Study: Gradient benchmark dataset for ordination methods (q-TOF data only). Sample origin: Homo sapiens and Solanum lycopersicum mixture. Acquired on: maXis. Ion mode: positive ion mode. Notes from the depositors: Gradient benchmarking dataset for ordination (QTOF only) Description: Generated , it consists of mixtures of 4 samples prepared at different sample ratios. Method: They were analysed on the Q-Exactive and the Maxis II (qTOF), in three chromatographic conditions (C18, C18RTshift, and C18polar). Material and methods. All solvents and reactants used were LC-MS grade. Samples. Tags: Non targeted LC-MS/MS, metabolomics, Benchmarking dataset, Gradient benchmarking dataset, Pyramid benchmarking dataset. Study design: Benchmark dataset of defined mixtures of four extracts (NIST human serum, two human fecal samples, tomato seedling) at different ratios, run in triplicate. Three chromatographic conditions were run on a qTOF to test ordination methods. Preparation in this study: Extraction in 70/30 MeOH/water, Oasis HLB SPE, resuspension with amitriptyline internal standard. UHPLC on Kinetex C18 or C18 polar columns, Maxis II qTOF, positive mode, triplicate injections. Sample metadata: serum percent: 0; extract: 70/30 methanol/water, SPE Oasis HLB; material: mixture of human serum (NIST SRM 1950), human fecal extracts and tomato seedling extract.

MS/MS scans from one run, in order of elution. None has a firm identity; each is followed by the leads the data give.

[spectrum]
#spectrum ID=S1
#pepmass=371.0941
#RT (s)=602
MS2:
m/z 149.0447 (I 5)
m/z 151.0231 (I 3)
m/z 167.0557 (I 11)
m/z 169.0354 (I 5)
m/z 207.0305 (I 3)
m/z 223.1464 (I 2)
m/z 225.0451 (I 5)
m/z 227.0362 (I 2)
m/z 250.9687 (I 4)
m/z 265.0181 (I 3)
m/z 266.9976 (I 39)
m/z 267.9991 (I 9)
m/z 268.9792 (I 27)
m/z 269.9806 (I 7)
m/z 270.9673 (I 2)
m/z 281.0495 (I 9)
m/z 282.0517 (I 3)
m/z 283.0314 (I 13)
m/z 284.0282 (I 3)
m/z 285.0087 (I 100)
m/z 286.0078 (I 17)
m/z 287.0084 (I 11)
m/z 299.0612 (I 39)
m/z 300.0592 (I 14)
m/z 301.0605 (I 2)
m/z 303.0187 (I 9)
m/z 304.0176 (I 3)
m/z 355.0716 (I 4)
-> Likely siloxane background ion. (p = 0.95)

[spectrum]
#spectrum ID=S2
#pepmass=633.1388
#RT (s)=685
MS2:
m/z 137.0572 (I 12) <C6H10NaO2+>
m/z 167.0548 (I 15) <C5H11O6+>
m/z 223.0624 (I 73) <C11H11O5+>
m/z 224.0618 (I 26)
m/z 225.0476 (I 47)
m/z 226.0459 (I 31)
m/z 227.0366 (I 22)
m/z 266.9992 (I 14) <C7H7O11+>
m/z 268.0027 (I 11)
m/z 283.0461 (I 11) <C12H11O8+>
m/z 285.0111 (I 43) <C7H9O12+>
m/z 286.0083 (I 32)
m/z 287.0053 (I 43) <C10H7O10+>
m/z 288.0035 (I 19)
m/z 299.0619 (I 52) <C9H15O11+>
m/z 300.0603 (I 32)
m/z 301.0594 (I 50)
m/z 302.0604 (I 16)
m/z 343.0038 (I 13)
m/z 355.0672 (I 43)
m/z 356.0689 (I 65)
m/z 357.0689 (I 100)
m/z 358.0706 (I 50)
m/z 359.0270 (I 19) <C13H11O12+>
m/z 359.0635 (I 20) <C14H15O11+>
m/z 360.0420 (I 15)
m/z 361.0243 (I 32)
m/z 373.0971 (I 13)
-> Likely formula C27H30O16 ([M+Na]+, ion C27H30NaO16+). This ion alone may not settle the call. (p = 0.70)

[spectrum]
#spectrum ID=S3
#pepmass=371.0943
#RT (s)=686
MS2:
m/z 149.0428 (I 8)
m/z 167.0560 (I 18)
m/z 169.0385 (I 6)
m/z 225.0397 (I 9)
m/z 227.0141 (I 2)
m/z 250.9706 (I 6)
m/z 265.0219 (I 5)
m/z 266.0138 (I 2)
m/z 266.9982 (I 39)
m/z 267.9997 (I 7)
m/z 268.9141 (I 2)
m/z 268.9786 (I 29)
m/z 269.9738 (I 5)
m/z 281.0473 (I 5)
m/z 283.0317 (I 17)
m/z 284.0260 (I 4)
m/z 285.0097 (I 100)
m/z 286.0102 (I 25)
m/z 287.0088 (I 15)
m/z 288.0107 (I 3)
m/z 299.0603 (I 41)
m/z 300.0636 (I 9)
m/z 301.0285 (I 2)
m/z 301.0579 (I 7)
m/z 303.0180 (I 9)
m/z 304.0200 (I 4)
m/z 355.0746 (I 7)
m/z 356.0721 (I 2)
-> Likely siloxane background ion. (p = 0.95)

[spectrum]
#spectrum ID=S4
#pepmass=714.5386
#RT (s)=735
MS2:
m/z 121.1063 (I 2)
m/z 135.1161 (I 7) <C10H15+>
m/z 147.1135 (I 2)
m/z 233.2251 (I 4) <C17H29+>
m/z 245.2245 (I 4)
m/z 250.2515 (I 14) <C17H32N+>
m/z 262.2532 (I 100) <C18H32N+>
m/z 263.2533 (I 22)
m/z 264.2611 (I 4)
m/z 272.2559 (I 4) <C16H34NO2+>
m/z 276.2696 (I 5) <C19H34N+>
m/z 280.2595 (I 11)
m/z 291.1923 (I 4)
m/z 314.2785 (I 3)
m/z 435.2789 (I 5)
m/z 504.4894 (I 5)
m/z 506.4859 (I 2)
m/z 516.4750 (I 12) <C34H62NO2+>
m/z 517.4785 (I 10) <C31H65O5+>
m/z 518.4905 (I 3)
m/z 534.4847 (I 10) <C34H64NO3+>
m/z 535.4927 (I 3)
m/z 601.4486 (I 4)
m/z 602.4377 (I 3)
m/z 696.5344 (I 4)
m/z 697.5473 (I 4)
m/z 712.5191 (I 3)
m/z 714.5292 (I 4) <C36H76NO12+ (precursor)>
-> Tentative composition C36H76NO12+. The call may need more than this one scan. (p = 0.55)

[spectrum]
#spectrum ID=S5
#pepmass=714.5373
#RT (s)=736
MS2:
m/z 94.0618 (I 1)
m/z 95.0852 (I 1)
m/z 111.1098 (I 1)
m/z 121.0999 (I 2)
m/z 233.2248 (I 2)
m/z 245.2262 (I 5) <C18H29+>
m/z 250.2528 (I 13) <C17H32N+>
m/z 251.2569 (I 2)
m/z 254.2492 (I 1)
m/z 262.2523 (I 100) <C18H32N+>
m/z 263.2561 (I 20)
m/z 264.2631 (I 2)
m/z 266.2408 (I 1)
m/z 272.2574 (I 6) <C16H34NO2+>
m/z 280.2640 (I 14) <C18H34NO+>
m/z 281.2645 (I 3)
m/z 291.1951 (I 2)
m/z 504.4740 (I 3)
m/z 516.4772 (I 11) <C34H62NO2+>
m/z 517.4813 (I 3)
m/z 518.4935 (I 4)
m/z 534.4849 (I 8) <C34H64NO3+>
m/z 535.4888 (I 2)
m/z 536.4966 (I 2)
m/z 587.4652 (I 1)
m/z 696.5516 (I 3)
m/z 697.5472 (I 1)
-> Tentative composition C36H76NO12+. The call may need more than this one scan. (p = 0.58)

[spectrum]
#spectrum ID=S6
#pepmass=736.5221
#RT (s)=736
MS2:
m/z 99.0797 (I 1) <C6H11O+>
m/z 184.0502 (I 1)
m/z 184.0742 (I 10)
m/z 219.2032 (I 1)
m/z 264.2640 (I 2)
m/z 277.2184 (I 1) <C18H29O2+>
m/z 304.2630 (I 1) <C20H34NO+>
m/z 329.2151 (I 1)
m/z 375.2547 (I 1) <C23H35O4+>
m/z 536.4958 (I 1)
m/z 554.5138 (I 1) <C34H68NO4+>
m/z 623.4286 (I 3)
m/z 625.4570 (I 2) <C36H66O6P+>
m/z 627.4614 (I 4)
m/z 628.4749 (I 1)
m/z 718.4354 (I 1)
m/z 734.5389 (I 2)
m/z 736.5312 (I 100) <C42H75NO7P+ (precursor)>
-> Tentative composition C42H75NO7P+. A better scan would help confirm this. (p = 0.63)

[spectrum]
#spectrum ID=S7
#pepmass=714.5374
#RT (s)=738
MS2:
m/z 121.0995 (I 1)
m/z 135.1153 (I 1)
m/z 233.2251 (I 4)
m/z 245.2257 (I 4)
m/z 250.2522 (I 11) <C17H32N+>
m/z 251.2561 (I 2)
m/z 254.2479 (I 1)
m/z 262.2523 (I 100) <C18H32N+>
m/z 263.2552 (I 17)
m/z 264.2608 (I 2)
m/z 272.2581 (I 5) <C16H34NO2+>
m/z 280.2633 (I 11) <C18H34NO+>
m/z 281.2657 (I 2)
m/z 504.4773 (I 4)
m/z 505.4799 (I 1)
m/z 516.4771 (I 14) <C34H62NO2+>
m/z 517.4806 (I 5)
m/z 518.4908 (I 4)
m/z 519.4963 (I 1)
m/z 534.4877 (I 9) <C34H64NO3+>
m/z 535.4902 (I 3)
m/z 696.5392 (I 3)
m/z 697.5436 (I 1)
-> Tentative composition C36H76NO12+. The call may need more than this one scan. (p = 0.54)

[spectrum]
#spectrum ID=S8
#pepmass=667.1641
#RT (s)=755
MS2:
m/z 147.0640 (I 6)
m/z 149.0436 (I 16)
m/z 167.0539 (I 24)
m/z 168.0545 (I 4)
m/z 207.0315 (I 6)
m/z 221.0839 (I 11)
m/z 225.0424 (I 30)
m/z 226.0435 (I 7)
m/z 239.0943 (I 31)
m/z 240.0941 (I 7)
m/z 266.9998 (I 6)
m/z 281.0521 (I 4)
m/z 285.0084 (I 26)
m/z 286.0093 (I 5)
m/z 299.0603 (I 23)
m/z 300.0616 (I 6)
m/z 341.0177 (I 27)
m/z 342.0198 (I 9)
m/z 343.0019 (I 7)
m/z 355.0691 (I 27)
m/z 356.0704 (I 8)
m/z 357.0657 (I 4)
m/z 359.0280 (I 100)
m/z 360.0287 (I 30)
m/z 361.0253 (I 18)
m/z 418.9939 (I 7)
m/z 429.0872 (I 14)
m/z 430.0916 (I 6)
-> Likely siloxane background ion. (p = 0.95)

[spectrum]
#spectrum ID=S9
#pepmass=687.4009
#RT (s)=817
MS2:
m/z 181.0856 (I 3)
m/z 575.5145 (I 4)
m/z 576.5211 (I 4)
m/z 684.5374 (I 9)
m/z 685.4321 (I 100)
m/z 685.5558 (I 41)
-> Tentative composition C44H56NaO5+. This ion alone may not settle the call.
